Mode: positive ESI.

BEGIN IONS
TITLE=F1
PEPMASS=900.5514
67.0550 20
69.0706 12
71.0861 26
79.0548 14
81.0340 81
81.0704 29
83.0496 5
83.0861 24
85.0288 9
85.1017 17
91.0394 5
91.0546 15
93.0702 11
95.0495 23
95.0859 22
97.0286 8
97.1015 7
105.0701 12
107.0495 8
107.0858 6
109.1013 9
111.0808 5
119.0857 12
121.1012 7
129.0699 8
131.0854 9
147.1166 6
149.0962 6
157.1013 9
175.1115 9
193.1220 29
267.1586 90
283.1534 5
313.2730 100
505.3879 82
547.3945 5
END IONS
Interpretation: Fragments with one fitting formula: 95.0859 C7H11+, 95.0495 C6H7O+, 85.1017 C6H13+, 83.0861 C6H11+, 81.0704 C6H9+, 81.0340 C5H5O+, 71.0861 C5H11+, 67.0550 C5H7+. CE 27.5.

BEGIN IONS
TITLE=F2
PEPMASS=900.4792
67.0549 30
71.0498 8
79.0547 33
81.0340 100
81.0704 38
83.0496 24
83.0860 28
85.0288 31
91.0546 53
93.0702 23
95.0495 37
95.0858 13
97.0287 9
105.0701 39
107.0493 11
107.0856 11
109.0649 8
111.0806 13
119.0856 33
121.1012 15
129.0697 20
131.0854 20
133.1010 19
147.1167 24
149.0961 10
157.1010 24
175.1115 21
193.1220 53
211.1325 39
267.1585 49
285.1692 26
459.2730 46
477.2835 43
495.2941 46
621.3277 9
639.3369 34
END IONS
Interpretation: Fragments with one fitting formula: 119.0856 C9H11+, 105.0701 C8H9+, 95.0495 C6H7O+, 91.0546 C7H7+, 85.0288 C4H5O2+, 81.0704 C6H9+, 81.0340 C5H5O+, 79.0547 C6H7+. Possible markers: 91.0546 (benzyl or tropylium). CE 27.5.

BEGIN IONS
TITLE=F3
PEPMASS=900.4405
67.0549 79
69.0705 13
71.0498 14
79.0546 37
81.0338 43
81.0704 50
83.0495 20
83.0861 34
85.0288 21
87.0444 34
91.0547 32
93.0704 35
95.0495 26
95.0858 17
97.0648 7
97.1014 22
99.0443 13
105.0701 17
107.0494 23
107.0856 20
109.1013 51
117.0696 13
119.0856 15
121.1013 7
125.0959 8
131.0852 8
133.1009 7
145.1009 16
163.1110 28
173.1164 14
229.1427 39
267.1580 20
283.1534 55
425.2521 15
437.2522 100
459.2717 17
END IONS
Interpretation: Fragments with one fitting formula: 109.1013 C8H13+, 93.0704 C7H9+, 87.0444 C4H7O2+, 83.0861 C6H11+, 81.0704 C6H9+, 81.0338 C5H5O+, 79.0546 C6H7+, 67.0549 C5H7+. CE 27.5.

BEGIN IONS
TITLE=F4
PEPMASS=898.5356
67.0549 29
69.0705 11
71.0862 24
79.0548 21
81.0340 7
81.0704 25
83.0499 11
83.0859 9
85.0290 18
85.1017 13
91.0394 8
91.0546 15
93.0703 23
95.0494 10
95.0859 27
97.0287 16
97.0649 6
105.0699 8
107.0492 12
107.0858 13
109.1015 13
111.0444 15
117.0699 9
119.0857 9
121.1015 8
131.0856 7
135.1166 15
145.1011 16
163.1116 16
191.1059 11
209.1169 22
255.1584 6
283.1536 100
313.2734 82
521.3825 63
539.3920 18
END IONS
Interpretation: Peaks explained: 521.3825 C31H53O6+, 313.2734 C19H37O3+, 283.1536 C15H23O5+. Best ion formula, uncertain: C43H80NO18+. CE 27.5.

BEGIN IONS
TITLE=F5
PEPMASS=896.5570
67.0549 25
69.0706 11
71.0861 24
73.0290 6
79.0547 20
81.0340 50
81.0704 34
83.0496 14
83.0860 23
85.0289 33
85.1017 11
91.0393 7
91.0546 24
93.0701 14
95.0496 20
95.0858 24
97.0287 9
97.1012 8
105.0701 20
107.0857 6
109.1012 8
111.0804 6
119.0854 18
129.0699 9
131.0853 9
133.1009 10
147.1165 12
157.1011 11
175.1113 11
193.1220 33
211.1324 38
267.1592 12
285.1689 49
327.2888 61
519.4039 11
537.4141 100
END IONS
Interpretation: Best ion formula, uncertain: C44H82NO17+. CE 27.5.

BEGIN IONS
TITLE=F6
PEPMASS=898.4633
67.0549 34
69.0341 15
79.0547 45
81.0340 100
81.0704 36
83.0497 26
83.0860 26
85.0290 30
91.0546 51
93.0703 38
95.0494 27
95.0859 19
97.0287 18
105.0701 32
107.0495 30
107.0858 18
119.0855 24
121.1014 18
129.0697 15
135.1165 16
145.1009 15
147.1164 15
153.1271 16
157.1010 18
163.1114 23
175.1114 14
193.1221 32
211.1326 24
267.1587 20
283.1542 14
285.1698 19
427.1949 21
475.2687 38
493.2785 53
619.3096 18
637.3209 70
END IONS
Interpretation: Fragments with one fitting formula: 105.0701 C8H9+, 93.0703 C7H9+, 91.0546 C7H7+, 85.0290 C4H5O2+, 81.0704 C6H9+, 81.0340 C5H5O+, 79.0547 C6H7+, 67.0549 C5H7+. Possible markers: 91.0546 (benzyl or tropylium). CE 27.5.

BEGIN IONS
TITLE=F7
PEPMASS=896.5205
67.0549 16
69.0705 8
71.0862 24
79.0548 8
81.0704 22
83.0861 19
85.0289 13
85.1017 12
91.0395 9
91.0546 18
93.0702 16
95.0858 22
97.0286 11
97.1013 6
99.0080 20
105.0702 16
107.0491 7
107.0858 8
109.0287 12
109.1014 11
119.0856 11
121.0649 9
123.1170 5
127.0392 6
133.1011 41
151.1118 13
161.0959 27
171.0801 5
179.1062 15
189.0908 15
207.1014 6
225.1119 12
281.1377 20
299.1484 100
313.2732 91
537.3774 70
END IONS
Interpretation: C43H78NO18+; most likely C43H74O18 as [M+NH4]+. No structure assigned. CE 27.5.

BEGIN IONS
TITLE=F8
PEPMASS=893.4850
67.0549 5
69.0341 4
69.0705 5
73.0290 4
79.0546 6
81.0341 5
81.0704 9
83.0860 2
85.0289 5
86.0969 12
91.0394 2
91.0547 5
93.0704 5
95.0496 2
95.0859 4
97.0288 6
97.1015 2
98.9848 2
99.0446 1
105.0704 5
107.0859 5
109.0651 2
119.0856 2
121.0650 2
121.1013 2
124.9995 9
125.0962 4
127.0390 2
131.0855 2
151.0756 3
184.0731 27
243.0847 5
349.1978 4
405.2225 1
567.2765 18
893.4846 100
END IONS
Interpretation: Fragments with one fitting formula: 107.0859 C8H11+, 97.0288 C5H5O2+, 93.0704 C7H9+, 91.0547 C7H7+, 86.0969 C5H12N+, 81.0704 C6H9+, 81.0341 C5H5O+, 79.0546 C6H7+. Possible markers: 91.0547 (benzyl or tropylium). CE 27.5.

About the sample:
Study organism: Cercis glabra
Instrument: Q Exactive
Dataset: Reference metabolome of Cercis glabra, several tissues, redundant spectra removed
